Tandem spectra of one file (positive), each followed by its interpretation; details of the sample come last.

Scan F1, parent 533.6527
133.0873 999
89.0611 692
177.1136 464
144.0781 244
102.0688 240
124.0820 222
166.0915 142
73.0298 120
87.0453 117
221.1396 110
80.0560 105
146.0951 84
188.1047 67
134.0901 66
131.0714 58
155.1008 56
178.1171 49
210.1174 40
Fragments with one fitting formula: 89.0611 C4H9O2+, 87.0453 C4H7O2+, 73.0298 C3H5O2+. Often a marker: 89.0611 (polyethylene glycol unit); isomers are possible. No formula scored well. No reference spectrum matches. RT 4.4 min.

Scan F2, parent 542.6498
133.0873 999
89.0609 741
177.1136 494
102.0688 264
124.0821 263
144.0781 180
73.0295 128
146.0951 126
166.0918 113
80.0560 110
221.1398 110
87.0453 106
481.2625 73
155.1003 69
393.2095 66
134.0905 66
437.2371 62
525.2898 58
Fragments with one fitting formula: 89.0609 C4H9O2+, 87.0453 C4H7O2+, 73.0295 C3H5O2+. Often a marker: 89.0609 (polyethylene glycol unit); isomers are possible. No formula scored well. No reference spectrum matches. RT 4.4 min.

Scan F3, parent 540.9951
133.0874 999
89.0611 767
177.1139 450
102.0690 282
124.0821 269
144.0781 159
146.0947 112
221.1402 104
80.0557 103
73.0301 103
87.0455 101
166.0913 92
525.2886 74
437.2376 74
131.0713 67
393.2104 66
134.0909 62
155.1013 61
Fragments with one fitting formula: 89.0611 C4H9O2+, 87.0455 C4H7O2+, 73.0301 C3H5O2+. Often a marker: 89.0611 (polyethylene glycol unit); isomers are possible. No formula scored well. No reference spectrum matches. RT 4.4 min.

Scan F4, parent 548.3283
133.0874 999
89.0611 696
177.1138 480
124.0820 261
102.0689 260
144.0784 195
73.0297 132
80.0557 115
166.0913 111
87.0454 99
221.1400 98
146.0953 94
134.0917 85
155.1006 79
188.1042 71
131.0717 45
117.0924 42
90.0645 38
Fragments with one fitting formula: 89.0611 C4H9O2+, 87.0454 C4H7O2+, 73.0297 C3H5O2+. Often a marker: 89.0611 (polyethylene glycol unit); isomers are possible. No formula scored well. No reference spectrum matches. RT 4.4 min.

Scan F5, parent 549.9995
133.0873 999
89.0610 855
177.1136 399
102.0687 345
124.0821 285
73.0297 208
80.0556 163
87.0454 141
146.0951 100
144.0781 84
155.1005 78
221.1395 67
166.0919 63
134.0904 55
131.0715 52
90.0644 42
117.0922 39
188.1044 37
Fragments with one fitting formula: 89.0610 C4H9O2+, 87.0454 C4H7O2+, 73.0297 C3H5O2+. Often a marker: 89.0610 (polyethylene glycol unit); isomers are possible. No formula scored well. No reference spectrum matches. RT 4.4 min.

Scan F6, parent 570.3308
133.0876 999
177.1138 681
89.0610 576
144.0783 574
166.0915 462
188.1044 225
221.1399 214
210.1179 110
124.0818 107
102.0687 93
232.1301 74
Fragments with one fitting formula: 89.0610 C4H9O2+. Often a marker: 89.0610 (polyethylene glycol unit); isomers are possible. No formula scored well. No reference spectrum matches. RT 4.4 min.

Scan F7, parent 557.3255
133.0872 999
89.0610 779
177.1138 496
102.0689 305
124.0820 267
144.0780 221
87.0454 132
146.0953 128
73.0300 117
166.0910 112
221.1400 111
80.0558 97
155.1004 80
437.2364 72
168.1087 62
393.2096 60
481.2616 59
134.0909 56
Fragments with one fitting formula: 89.0610 C4H9O2+, 87.0454 C4H7O2+, 73.0300 C3H5O2+. Often a marker: 89.0610 (polyethylene glycol unit); isomers are possible. No formula scored well. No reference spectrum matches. RT 4.4 min.

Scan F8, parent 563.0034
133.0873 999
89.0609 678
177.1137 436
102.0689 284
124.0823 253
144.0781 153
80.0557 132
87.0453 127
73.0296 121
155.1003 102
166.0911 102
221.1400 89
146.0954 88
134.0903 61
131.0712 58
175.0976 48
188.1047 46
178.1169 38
Fragments with one fitting formula: 89.0609 C4H9O2+, 87.0453 C4H7O2+, 73.0296 C3H5O2+. Often a marker: 89.0609 (polyethylene glycol unit); isomers are possible. No formula scored well. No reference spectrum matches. RT 4.4 min.

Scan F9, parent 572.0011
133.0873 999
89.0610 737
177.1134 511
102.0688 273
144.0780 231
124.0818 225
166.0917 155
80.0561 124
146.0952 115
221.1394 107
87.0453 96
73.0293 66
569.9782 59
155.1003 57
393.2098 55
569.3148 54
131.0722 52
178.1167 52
Fragments with one fitting formula: 131.0722 C6H11O3+, 89.0610 C4H9O2+, 87.0453 C4H7O2+, 73.0293 C3H5O2+. Often a marker: 89.0610 (polyethylene glycol unit); isomers are possible. No formula scored well. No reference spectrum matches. RT 4.4 min.

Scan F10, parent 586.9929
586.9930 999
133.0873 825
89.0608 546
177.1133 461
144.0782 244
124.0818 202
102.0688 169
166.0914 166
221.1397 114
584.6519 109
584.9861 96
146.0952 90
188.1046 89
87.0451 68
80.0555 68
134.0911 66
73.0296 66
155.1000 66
Fragments with one fitting formula: 89.0608 C4H9O2+, 87.0451 C4H7O2+, 73.0296 C3H5O2+. Often a marker: 89.0608 (polyethylene glycol unit); isomers are possible. No formula scored well. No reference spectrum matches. RT 4.4 min.

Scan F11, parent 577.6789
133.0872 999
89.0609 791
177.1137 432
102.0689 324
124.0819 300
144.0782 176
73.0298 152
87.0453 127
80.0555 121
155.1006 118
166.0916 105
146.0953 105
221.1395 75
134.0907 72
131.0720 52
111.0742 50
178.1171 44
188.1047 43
Fragments with one fitting formula: 131.0720 C6H11O3+, 89.0609 C4H9O2+, 87.0453 C4H7O2+, 73.0298 C3H5O2+. Often a marker: 89.0609 (polyethylene glycol unit); isomers are possible. No formula scored well. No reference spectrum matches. RT 4.4 min.

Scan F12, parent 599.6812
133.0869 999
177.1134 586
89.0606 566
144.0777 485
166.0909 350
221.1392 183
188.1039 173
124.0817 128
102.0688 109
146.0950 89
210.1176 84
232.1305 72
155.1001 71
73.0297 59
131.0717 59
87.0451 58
Fragments with one fitting formula: 89.0606 C4H9O2+, 87.0451 C4H7O2+, 73.0297 C3H5O2+. Often a marker: 89.0606 (polyethylene glycol unit); isomers are possible. No formula scored well. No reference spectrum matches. RT 4.5 min.

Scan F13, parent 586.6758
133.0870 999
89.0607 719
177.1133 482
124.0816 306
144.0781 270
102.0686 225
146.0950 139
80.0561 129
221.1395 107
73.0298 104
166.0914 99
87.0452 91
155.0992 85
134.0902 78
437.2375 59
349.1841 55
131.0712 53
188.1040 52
Fragments with one fitting formula: 89.0607 C4H9O2+, 87.0452 C4H7O2+, 73.0298 C3H5O2+. Often a marker: 89.0607 (polyethylene glycol unit); isomers are possible. No formula scored well. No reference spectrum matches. RT 4.5 min.

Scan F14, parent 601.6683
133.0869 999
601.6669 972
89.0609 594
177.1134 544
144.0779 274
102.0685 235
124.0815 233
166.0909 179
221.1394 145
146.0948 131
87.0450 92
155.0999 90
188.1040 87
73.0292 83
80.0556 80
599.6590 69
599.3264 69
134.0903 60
Fragments with one fitting formula: 89.0609 C4H9O2+, 87.0450 C4H7O2+, 73.0292 C3H5O2+. Often a marker: 89.0609 (polyethylene glycol unit); isomers are possible. No formula scored well. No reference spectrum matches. RT 4.5 min.

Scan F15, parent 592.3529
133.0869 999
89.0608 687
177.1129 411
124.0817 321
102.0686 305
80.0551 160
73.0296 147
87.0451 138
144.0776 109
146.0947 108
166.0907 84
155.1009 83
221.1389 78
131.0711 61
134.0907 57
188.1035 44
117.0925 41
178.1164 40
Fragments with one fitting formula: 89.0608 C4H9O2+, 87.0451 C4H7O2+, 73.0296 C3H5O2+. Often a marker: 89.0608 (polyethylene glycol unit); isomers are possible. No formula scored well. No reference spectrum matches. RT 4.5 min.

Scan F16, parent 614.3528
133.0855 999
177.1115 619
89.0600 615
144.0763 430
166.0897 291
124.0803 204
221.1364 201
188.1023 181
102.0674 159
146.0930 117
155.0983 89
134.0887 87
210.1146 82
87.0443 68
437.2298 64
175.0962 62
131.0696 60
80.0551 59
Fragments with one fitting formula: 146.0930 C5H12N3O2+, 89.0600 C4H9O2+, 87.0443 C4H7O2+. Often a marker: 89.0600 (polyethylene glycol unit); isomers are possible. No formula scored well. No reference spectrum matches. RT 4.5 min.

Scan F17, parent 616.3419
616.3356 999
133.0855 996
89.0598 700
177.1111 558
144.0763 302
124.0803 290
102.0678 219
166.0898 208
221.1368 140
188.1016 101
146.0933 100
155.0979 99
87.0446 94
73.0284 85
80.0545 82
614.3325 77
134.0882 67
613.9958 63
Fragments with one fitting formula: 89.0598 C4H9O2+, 87.0446 C4H7O2+, 73.0284 C3H5O2+. Often a marker: 89.0598 (polyethylene glycol unit); isomers are possible. No formula scored well. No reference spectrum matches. RT 4.5 min.

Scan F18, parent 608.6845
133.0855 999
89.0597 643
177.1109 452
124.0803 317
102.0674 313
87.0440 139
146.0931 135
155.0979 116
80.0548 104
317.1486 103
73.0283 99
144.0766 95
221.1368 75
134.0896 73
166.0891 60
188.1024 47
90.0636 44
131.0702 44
Fragments with one fitting formula: 146.0931 C5H12N3O2+, 89.0597 C4H9O2+, 87.0440 C4H7O2+, 73.0283 C3H5O2+. Often a marker: 89.0597 (polyethylene glycol unit); isomers are possible. No formula scored well. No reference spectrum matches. RT 4.5 min.

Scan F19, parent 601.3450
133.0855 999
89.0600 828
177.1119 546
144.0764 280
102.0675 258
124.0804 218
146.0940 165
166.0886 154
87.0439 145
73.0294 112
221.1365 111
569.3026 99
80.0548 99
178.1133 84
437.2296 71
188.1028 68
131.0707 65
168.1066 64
Fragments with one fitting formula: 89.0600 C4H9O2+, 87.0439 C4H7O2+, 73.0294 C3H5O2+. Often a marker: 89.0600 (polyethylene glycol unit); isomers are possible. No formula scored well. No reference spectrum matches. RT 4.5 min.

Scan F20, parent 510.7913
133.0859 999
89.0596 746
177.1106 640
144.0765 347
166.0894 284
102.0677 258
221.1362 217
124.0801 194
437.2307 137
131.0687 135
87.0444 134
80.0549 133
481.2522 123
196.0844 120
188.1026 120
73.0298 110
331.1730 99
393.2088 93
Fragments with one fitting formula: 89.0596 C4H9O2+, 87.0444 C4H7O2+, 73.0298 C3H5O2+. Often a marker: 89.0596 (polyethylene glycol unit); isomers are possible. No formula scored well. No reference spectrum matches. RT 4.6 min.

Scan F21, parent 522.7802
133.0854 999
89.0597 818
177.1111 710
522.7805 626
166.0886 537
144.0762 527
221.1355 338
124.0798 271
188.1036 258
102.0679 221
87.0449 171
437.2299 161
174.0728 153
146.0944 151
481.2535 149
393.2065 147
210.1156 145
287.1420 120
Fragments with one fitting formula: 89.0597 C4H9O2+, 87.0449 C4H7O2+. Often a marker: 89.0597 (polyethylene glycol unit); isomers are possible. No formula scored well. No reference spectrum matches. RT 4.6 min.

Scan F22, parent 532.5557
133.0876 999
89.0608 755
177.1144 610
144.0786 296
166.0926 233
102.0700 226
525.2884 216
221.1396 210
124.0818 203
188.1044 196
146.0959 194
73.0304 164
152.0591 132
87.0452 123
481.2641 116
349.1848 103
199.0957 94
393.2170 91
Fragments with one fitting formula: 89.0608 C4H9O2+, 87.0452 C4H7O2+. Often a marker: 89.0608 (polyethylene glycol unit); isomers are possible. No formula scored well. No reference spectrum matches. RT 4.6 min.

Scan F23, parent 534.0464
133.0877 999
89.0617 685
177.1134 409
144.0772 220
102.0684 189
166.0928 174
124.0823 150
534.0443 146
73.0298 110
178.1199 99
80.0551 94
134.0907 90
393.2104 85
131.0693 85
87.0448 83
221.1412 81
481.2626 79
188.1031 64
Fragments with one fitting formula: 144.0772 C5H10N3O2+, 89.0617 C4H9O2+, 87.0448 C4H7O2+, 73.0298 C3H5O2+. Often a marker: 89.0617 (polyethylene glycol unit); isomers are possible. No formula scored well. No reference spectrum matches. RT 4.6 min.

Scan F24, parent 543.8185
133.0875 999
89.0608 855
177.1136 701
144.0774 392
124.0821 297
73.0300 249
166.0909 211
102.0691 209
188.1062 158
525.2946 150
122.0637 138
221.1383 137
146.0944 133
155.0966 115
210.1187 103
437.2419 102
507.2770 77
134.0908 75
Fragments with one fitting formula: 144.0774 C5H10N3O2+, 89.0608 C4H9O2+, 73.0300 C3H5O2+. Often a marker: 89.0608 (polyethylene glycol unit); isomers are possible. No formula scored well. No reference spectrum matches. RT 4.6 min.

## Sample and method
Species: Homo sapiens
Instrument: maXis
Study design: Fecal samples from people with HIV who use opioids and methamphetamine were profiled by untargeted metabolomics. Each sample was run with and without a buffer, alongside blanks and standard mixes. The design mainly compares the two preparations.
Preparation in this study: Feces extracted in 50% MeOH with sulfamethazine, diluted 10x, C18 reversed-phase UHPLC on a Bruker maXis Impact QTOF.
Material: feces
Method: C18 RP-UHPLC, Bruker maXis Impact
Extract: 50% methanol
Treatment: no buffer
Clinical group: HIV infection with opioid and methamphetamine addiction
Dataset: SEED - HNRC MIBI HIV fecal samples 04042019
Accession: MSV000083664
